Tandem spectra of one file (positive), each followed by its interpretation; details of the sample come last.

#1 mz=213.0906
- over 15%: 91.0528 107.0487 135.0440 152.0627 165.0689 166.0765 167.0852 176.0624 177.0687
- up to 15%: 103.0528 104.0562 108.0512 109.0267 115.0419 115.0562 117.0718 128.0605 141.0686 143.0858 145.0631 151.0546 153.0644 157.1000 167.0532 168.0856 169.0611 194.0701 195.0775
Best ion formula, uncertain: C14H13O2+. The call may need more than this one scan. Retention 2.6 min.
Fragment ions: 91.0528 C7H7+ | 103.0528 C8H7+ | 107.0487 C7H7O+ | 128.0605 C10H8+• | 135.0440 C8H7O2+ | 141.0686 C11H9+ | 143.0858 C11H11+ | 145.0631 C10H9O+ | 157.1000 C12H13+ | 165.0689 C13H9+ | 166.0765 C13H10+• | 167.0852 C13H11+ | 177.0687 C14H9+

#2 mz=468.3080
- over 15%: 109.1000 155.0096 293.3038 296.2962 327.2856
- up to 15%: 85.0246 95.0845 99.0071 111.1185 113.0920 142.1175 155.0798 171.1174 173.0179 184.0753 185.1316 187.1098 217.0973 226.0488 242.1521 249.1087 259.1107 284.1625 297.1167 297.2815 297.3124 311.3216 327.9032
Ion formula C22H47NO7P+; adduct and structure open. Retention 3.8 min.

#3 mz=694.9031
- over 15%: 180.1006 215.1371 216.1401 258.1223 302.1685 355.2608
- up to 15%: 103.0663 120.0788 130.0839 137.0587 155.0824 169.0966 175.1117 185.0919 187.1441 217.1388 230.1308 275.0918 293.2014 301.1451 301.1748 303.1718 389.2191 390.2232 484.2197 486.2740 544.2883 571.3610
Fragments with one fitting formula: 169.0966 C8H13N2O2+. Retention 2.4 min.

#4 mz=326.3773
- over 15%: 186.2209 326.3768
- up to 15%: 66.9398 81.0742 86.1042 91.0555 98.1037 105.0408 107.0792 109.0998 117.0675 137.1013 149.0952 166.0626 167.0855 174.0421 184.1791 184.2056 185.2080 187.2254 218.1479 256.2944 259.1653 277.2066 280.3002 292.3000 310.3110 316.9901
[M]+ of C22H48N; a weak lead is Didecyl-dimethylammonium, CCCCCCCCCC[N+](C)(C)CCCCCCCCCC or something close to it. Retention 4.7 min.
Possible structures for C22H48N [M]+ (probability): Didecyl-dimethylammonium, CCCCCCCCCC[N+](C)(C)CCCCCCCCCC: 0.58 | something else: 0.42
Fragment ions: 184.2056 C12H26N+ | 186.2209 C12H28N+ | 326.3768 precursor

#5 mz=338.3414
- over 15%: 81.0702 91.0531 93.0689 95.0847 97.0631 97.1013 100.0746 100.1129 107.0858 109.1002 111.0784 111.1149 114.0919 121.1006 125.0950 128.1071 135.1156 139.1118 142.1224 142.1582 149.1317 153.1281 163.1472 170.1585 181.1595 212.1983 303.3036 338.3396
Ion formula C22H44NO+; adduct and structure open. Retention 6.9 min.
Fragment ions: 81.0702 C6H9+ | 91.0531 C7H7+ | 93.0689 C7H9+ | 95.0847 C7H11+ | 97.1013 C7H13+ | 100.0746 C5H10NO+ | 107.0858 C8H11+ | 109.1002 C8H13+ | 121.1006 C9H13+ | 125.0950 C8H13O+ | 128.1071 C7H14NO+ | 135.1156 C10H15+ | 139.1118 C9H15O+ | 142.1224 C8H16NO+ | 142.1582 C9H20N+ | 149.1317 C11H17+ | 163.1472 C12H19+ | 303.3036 C22H39+ | 338.3396 precursor

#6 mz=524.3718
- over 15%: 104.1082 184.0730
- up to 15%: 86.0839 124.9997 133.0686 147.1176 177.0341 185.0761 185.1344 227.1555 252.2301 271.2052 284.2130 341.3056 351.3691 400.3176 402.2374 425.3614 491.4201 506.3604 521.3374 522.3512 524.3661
Neutral losses: H2O to 506.3604. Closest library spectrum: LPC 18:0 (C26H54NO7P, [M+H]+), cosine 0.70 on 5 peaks; too weak to name it. Retention 6.3 min.

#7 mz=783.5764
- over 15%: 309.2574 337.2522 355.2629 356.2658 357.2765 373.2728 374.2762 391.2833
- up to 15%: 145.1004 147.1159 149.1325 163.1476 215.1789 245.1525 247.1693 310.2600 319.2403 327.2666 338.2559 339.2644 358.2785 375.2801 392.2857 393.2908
Best ion formula, uncertain: C48H79O8+. This scan alone may not settle the call. Retention 3.0 min.

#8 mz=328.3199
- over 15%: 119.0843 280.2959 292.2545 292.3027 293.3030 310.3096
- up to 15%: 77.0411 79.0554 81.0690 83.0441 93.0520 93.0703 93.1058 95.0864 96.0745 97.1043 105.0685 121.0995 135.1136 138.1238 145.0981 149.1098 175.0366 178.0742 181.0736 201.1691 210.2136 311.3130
Best ion formula, uncertain: C20H42NO2+. Retention 3.8 min.

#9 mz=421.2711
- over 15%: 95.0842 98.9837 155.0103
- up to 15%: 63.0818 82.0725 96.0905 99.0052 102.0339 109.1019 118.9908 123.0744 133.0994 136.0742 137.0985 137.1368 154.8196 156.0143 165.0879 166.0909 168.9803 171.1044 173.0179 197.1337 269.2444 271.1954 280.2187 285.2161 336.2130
Best ion formula, uncertain: C21H42O6P+. Another ion of the same compound would help confirm this. Retention 5.4 min.
Fragment ions: 95.0842 C7H11+ | 98.9837 H4O4P+ | 155.0103 C3H8O5P+

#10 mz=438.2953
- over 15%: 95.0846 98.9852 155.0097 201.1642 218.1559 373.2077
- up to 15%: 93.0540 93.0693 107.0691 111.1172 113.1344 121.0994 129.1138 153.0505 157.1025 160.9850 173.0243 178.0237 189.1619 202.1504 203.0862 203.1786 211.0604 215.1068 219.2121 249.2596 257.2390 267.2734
Best ion formula, uncertain: C21H45NO6P+. This scan alone may not settle the call. Retention 5.4 min.
Fragment ions: 93.0540 C3H9O3+ | 93.0693 C7H9+ | 95.0846 C7H11+ | 107.0691 C4H11O3+ | 111.1172 C8H15+ | 155.0097 C3H8O5P+ | 189.1619 C14H21+ | 203.1786 C15H23+

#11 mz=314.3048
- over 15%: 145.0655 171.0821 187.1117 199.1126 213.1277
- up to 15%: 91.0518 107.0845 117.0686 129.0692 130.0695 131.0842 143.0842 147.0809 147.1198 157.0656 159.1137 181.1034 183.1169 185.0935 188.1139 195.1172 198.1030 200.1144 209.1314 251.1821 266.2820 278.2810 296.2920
Best ion formula, uncertain: C19H40NO2+. Much of the strong signal is not assigned to this ion. Retention 3.5 min.

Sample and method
Organism: Mus musculus
MS platform: impact
Sample: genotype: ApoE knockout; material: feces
Dataset: ApoE-Knockout Mice Hypoxia Antibiotics
